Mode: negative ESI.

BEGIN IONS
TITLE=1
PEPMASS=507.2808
59.0138 167 C2H3O2-
71.0138 82 C3H3O2-
85.0294 26 C4H5O2-
89.0245 52 C3H5O3-
101.0245 46 C4H5O3-
113.0246 26 C5H5O3-
263.2014 39
327.2181 44 C18H31O5-
345.2279 72
507.2806 999 precursor
END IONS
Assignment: C24H43O11-; most likely C24H44O11 as [M-H]-. No structure assigned. Collision energy 27.5.

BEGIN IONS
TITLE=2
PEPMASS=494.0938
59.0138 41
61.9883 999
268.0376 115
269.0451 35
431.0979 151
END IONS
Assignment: No annotation. Collision energy 27.5.

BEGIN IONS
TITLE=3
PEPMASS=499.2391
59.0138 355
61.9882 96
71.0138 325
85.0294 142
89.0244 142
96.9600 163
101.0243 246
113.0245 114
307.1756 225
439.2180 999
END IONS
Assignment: C21H39O13-; most likely C19H36O11 as [M+CH3COO]-. No structure assigned. Collision energy 27.5.

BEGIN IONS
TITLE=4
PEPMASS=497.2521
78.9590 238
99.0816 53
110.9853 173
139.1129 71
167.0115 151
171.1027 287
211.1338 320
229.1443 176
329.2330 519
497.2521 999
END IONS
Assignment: Fragments with one fitting formula: 139.1129 C9H15O-, 99.0816 C6H11O-. Collision energy 27.5.

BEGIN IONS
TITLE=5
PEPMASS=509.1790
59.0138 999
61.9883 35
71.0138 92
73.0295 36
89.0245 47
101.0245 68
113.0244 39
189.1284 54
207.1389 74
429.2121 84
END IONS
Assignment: Fragments with one fitting formula: 101.0245 C4H5O3-, 71.0138 C3H3O2-, 59.0138 C2H3O2-. Collision energy 27.5.

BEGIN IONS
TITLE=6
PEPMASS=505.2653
59.0138 379 C2H3O2-
71.0138 199 C3H3O2-
89.0244 150 C3H5O3-
96.9601 199
101.0245 108 C4H5O3-
113.0245 65 C5H5O3-
301.1438 136
327.1605 73
345.1699 77
505.2653 999 precursor
END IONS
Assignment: C24H41O11-; most likely C24H42O11 as [M-H]-. No structure assigned. Collision energy 27.5.

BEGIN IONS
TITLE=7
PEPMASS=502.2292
59.0139 21
72.0090 96 C2H2NO2-
147.0451 358 C9H7O2-
153.0195 22
164.0715 999 C9H10NO2-
165.0748 26
337.1496 73
END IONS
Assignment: Ion formula probably C23H36NO11-. Collision energy 27.5.

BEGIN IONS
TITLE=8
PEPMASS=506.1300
59.0138 61 C2H3O2-
61.9883 52
96.9601 99
97.0295 125 C5H5O2-
122.0248 999 C6H4NO2-
141.0923 138 C8H13O2-
153.0918 57 C9H13O2-
171.1027 142 C9H15O3-
215.0923 384 C10H15O5-
290.0307 117 C13H8NO7-
END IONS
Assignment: Ion formula probably C23H24NO12-. Collision energy 27.5.
Structure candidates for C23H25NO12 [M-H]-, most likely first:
  7% COC(=O)C1=C(O)C(C(=O)OC)C2(O)C(C(=O)OC)C1CC(c1ccc([N+](=O)[O-])cc1)C2C(=O)OC
  5% C=CC1C(OC2OC(C(=O)O)C(O)C(O)C2=O)OC=C(C(=O)OC)C1CCOC(=O)c1cccnc1 (in silico)
  88% not listed

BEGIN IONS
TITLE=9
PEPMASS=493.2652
59.0138 999 C2H3O2-
71.0138 476 C3H3O2-
85.0295 168 C4H5O2-
89.0244 471 C3H5O3-
101.0245 281 C4H5O3-
113.0244 181 C5H5O3-
119.0350 198 C4H7O4-
179.0559 136 C6H11O6-
215.0920 152
433.2441 783
END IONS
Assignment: C23H41O11-; most likely C21H38O9 as [M+CH3COO]-. No structure assigned. Collision energy 27.5.

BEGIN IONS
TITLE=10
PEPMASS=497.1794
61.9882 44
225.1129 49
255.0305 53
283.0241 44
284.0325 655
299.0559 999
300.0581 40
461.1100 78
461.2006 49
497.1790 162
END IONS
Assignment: Unassigned. Collision energy 27.5.

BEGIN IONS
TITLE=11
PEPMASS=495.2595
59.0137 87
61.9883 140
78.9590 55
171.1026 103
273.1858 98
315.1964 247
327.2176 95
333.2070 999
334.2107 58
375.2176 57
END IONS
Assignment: The ion is C26H39O9-. Collision energy 27.5.

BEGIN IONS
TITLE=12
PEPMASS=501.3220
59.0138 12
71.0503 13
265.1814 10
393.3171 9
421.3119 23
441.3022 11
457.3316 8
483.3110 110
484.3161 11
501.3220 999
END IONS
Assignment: The ion is C30H45O6-. Collision energy 27.5.

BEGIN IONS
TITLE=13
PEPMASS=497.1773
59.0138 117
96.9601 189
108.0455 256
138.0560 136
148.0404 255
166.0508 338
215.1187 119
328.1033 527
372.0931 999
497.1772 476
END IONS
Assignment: Fragments with one fitting formula: 148.0404 C8H6NO2-, 138.0560 C7H8NO2-, 108.0455 C6H6NO-, 59.0138 C2H3O2-. Collision energy 27.5.

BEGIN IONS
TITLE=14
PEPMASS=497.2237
59.0138 410 C2H3O2-
71.0138 460 C3H3O2-
73.0294 127 C3H5O2-
85.0295 135 C4H5O2-
89.0245 316 C3H5O3-
101.0244 268 C4H5O3-
113.0245 149 C5H5O3-
131.0348 123 C5H7O4-
149.0455 123 C5H9O5-
437.2025 999
END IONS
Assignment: C21H37O13-; most likely C19H34O11 as [M+CH3COO]-. No structure assigned. Collision energy 27.5.

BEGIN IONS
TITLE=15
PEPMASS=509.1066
109.0294 451 C6H5O2-
135.0452 999 C8H7O2-
149.0607 470 C9H9O2-
161.0608 208 C10H9O2-
189.0556 857 C11H9O3-
207.0661 756 C11H11O4-
311.0789 137 C14H15O8-
413.1088 760 C18H21O11-
443.1189 136
473.1293 522
END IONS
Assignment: C20H26ClO13-; most likely C20H26O13 as [M+Cl]-. No structure assigned. Collision energy 27.5.

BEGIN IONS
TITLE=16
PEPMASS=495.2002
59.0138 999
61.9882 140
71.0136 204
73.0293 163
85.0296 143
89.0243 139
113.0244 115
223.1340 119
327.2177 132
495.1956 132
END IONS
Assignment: Fragments with one fitting formula: 113.0244 C5H5O3-, 89.0243 C3H5O3-, 85.0296 C4H5O2-, 73.0293 C3H5O2-, 71.0136 C3H3O2-, 59.0138 C2H3O2-. Collision energy 27.5.

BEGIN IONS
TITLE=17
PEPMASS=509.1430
59.0138 96 C2H3O2-
71.0137 66 C3H3O2-
89.0245 71 C3H5O3-
101.0244 41 C4H5O3-
125.0241 34
164.0479 553 C9H8O3-•
179.0713 999 C10H11O3-
293.0879 285 C11H17O9-
329.0639 61
509.1427 156 precursor
END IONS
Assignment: Tentatively CCC(=O)c1ccc(OC)c(OC2OC(COC3OCC(O)(CO)C3O)C(O)C(O)C2O)c1 or a related isomer (C21H30O12, [M+Cl]-). Collision energy 27.5.
Structure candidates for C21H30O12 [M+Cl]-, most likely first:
  21% CCC(=O)c1ccc(OC2OC(COC3OCC(O)(CO)C3O)C(O)C(O)C2O)c(OC)c1
  12% CCC(=O)c1ccc(OC)c(OC2OC(COC3OCC(O)(CO)C3O)C(O)C(O)C2O)c1
  5% CCC(=O)c1ccc(OC2OC(COC3(O)COCC3(O)CO)C(O)C(O)C2O)c(OC)c1
  62% not listed

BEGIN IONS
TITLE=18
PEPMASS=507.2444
59.0138 981 C2H3O2-
71.0138 622 C3H3O2-
73.0295 258 C3H5O2-
89.0244 693 C3H5O3-
96.9601 258
99.0088 664 C4H3O3-
101.0243 286 C4H5O3-
149.0456 415 C5H9O5-
191.0559 302 C7H11O6-
447.2234 999
END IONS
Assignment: C23H39O12-; most likely C21H36O10 as [M+CH3COO]-. No structure assigned. Collision energy 27.5.

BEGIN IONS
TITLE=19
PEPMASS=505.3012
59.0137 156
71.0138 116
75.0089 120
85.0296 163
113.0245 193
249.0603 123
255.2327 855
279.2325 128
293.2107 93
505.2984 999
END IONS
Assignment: Fragments with one fitting formula: 113.0245 C5H5O3-, 85.0296 C4H5O2-, 75.0089 C2H3O3-, 71.0138 C3H3O2-, 59.0137 C2H3O2-. Commonly read as 113.0245 (hexuronic acid or hexose fragment), though other structures fit. Collision energy 27.5.

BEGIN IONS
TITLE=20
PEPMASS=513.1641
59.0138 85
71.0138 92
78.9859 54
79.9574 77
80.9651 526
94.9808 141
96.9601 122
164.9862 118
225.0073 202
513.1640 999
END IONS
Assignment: Fragments with one fitting formula: 71.0138 C3H3O2-, 59.0138 C2H3O2-. Collision energy 27.5.

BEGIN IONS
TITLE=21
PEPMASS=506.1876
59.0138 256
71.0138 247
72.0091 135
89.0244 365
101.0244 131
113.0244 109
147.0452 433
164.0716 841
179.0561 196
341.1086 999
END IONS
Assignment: Fragments with one fitting formula: 113.0244 C5H5O3-, 101.0244 C4H5O3-, 89.0244 C3H5O3-, 72.0091 C2H2NO2-, 71.0138 C3H3O2-, 59.0138 C2H3O2-. Commonly read as 89.0244 (lactate), though other structures fit. Collision energy 27.5.

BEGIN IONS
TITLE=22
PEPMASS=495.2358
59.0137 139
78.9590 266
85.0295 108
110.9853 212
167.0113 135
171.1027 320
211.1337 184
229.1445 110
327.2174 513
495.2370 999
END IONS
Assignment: Fragments with one fitting formula: 85.0295 C4H5O2-, 59.0137 C2H3O2-. Collision energy 27.5.

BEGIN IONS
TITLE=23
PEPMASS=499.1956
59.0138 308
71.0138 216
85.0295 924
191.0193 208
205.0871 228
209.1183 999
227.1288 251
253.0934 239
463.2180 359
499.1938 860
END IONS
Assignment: Fragments with one fitting formula: 85.0295 C4H5O2-, 71.0138 C3H3O2-, 59.0138 C2H3O2-. Collision energy 27.5.

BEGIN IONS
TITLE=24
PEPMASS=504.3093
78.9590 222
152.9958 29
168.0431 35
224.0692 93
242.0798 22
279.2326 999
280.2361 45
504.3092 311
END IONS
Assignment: C25H47NO7P-; most likely C25H48NO7P as [M-H]-. No structure assigned. Collision energy 27.5.

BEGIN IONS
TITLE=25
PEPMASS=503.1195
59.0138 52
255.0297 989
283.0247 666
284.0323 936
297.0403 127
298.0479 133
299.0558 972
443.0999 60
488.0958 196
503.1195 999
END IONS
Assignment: Tentatively Rhamnocitrin 3-(6''-acetylglucoside), COc1cc(O)c2c(=O)c(OC3OC(COC(C)=O)C(O)C(O)C3O)c(-c3ccc(O)cc3)oc2c1 or a related isomer (C24H24O12, [M-H]-). Collision energy 27.5.

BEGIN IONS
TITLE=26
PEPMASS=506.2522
78.9591 860 O3P-
140.0119 92 C2H7NO4P-
152.9961 131 C3H6O5P-
165.1284 62 C11H17O-
171.0066 107 C3H8O6P-
196.0381 149 C5H11NO5P-
209.1183 278 C12H17O3-
291.1968 231 C18H27O3-
309.2071 245 C18H29O4-
506.2522 999 precursor
END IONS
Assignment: Tentatively the lipid LPE 18:3;O2 (C23H42NO9P, [M-H]-). Collision energy 27.5.

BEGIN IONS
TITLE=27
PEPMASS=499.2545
59.0138 999 C2H3O2-
71.0138 20
425.3074 23
END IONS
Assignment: Ion formula probably C25H39O10-. Collision energy 27.5.

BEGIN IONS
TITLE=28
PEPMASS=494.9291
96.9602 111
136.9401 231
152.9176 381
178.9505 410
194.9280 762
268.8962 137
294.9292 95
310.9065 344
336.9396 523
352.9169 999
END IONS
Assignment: Likely inorganic or metal-containing ion. Collision energy 27.5.

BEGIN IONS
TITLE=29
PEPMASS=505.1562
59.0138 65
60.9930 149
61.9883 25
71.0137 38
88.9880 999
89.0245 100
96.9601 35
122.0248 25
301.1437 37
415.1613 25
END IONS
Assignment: Fragments with one fitting formula: 89.0245 C3H5O3-, 59.0138 C2H3O2-. Collision energy 27.5.

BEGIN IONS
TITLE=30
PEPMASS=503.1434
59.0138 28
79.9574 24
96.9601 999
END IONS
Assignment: Ranked ion formulas (unconfirmed): C18H31O14S-, score 0.14. Collision energy 27.5.

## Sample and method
Organism listed for the study: Boehmeria nivea
Acquired on: Q Exactive
Data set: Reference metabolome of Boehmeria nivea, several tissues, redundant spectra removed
